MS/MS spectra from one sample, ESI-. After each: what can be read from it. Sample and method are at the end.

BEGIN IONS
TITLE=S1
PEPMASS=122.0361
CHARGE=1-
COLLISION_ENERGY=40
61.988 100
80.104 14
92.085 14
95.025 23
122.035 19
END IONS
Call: Best ion formula, uncertain: C5H4N3O-. Possibly formed in the source. Much of the strong signal is not assigned to this ion. Eluted at 620 s.

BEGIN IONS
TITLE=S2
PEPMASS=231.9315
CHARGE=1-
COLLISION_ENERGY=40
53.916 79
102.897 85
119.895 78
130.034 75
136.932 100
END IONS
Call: Reads as inorganic or metal-containing ion. Estimated probability 0.65. Eluted at 620 s.

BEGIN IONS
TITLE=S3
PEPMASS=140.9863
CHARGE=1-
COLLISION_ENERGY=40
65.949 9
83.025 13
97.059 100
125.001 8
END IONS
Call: Best ion formula, uncertain: C2H5O5S-. Much of the strong signal is not assigned to this ion. Eluted at 621 s.

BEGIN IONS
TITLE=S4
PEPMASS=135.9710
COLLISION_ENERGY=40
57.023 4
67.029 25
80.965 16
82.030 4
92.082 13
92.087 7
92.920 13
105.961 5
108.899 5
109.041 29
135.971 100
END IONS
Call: Likely formula C2H3NO4S ([M-H]-, ion C2H2NO4S-). Eluted at 623 s.

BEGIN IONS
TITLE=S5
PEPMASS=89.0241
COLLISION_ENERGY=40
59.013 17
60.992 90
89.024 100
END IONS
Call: Likely formula C3H6O3 ([M-H]-, ion C3H5O3-). A better scan would help confirm this. Estimated probability 0.90. The spectrum may be mixed. Eluted at 624 s.
Fragment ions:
- 89.024 C3H5O3- (precursor)
- 60.992 CHO3- (loss of C2H4)
- 59.013 C2H3O2- (loss of CH2O)
Possible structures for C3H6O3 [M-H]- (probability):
- Methoxyacetic acid, COCC(=O)O (14%)
- 2-hydroperoxypropanal, CC(C=O)OO (11%)
- oxetane-2,2-diol, OC1(O)CCO1 (10%)
- Glyceraldehyde, O=CC(O)CO (6%)
- 3-hydroxypropionic acid, O=C(O)CCO (5%)
- none of these (54%)

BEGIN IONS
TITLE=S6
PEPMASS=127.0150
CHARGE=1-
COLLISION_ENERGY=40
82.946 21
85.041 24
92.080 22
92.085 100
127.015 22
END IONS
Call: Best ion formula, uncertain: C4H3N2O3-. A better scan would help confirm this. The spectrum may be mixed. Eluted at 624 s.

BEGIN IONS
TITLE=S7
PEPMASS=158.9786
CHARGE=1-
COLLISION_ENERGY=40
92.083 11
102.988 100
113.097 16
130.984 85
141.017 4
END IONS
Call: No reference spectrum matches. Formula: undetermined. Neutral losses: CO to 130.984. Eluted at 625 s.

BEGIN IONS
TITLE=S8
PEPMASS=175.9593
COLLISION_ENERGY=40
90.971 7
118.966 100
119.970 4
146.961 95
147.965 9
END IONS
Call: Reads as inorganic or metal-containing ion. Estimated probability 0.80. Eluted at 626 s.

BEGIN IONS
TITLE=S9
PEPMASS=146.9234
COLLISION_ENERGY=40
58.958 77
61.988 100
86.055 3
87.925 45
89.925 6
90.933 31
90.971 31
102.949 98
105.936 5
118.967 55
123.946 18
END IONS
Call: Reads as inorganic or metal-containing ion. Estimated probability 0.80. The spectrum may be mixed. Eluted at 628 s.

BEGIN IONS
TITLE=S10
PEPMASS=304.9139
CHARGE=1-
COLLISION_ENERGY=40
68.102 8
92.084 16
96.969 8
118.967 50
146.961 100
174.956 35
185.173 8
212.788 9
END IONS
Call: Reads as inorganic or metal-containing ion. Estimated probability 0.80. Eluted at 628 s.

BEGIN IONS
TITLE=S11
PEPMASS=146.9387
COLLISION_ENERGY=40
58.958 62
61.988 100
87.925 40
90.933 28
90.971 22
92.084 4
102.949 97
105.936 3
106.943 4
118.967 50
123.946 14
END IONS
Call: Reads as inorganic or metal-containing ion. Estimated probability 0.80. Eluted at 630 s.

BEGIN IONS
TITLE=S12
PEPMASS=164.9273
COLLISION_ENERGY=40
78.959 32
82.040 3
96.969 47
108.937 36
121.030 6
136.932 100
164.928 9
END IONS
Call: Reads as inorganic or metal-containing ion. Estimated probability 0.80. Eluted at 630 s.

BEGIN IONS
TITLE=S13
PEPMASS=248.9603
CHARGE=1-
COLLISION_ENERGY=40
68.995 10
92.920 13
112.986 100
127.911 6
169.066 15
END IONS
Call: Reads as inorganic or metal-containing ion. Estimated probability 0.65. Eluted at 630 s.

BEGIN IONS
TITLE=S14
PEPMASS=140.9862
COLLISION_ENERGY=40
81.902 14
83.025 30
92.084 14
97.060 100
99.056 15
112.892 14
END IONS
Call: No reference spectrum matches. Formula: undetermined. Eluted at 631 s.

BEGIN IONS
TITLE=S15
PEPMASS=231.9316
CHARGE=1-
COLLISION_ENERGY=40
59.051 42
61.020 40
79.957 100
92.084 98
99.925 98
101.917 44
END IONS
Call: Reads as inorganic or metal-containing ion. A better scan would help confirm this. Estimated probability 0.78. Eluted at 632 s.

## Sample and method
Source: Canis lupus familiaris
Acquired on: Thermo Q Exactive Orbitrap
Material: serum
Sample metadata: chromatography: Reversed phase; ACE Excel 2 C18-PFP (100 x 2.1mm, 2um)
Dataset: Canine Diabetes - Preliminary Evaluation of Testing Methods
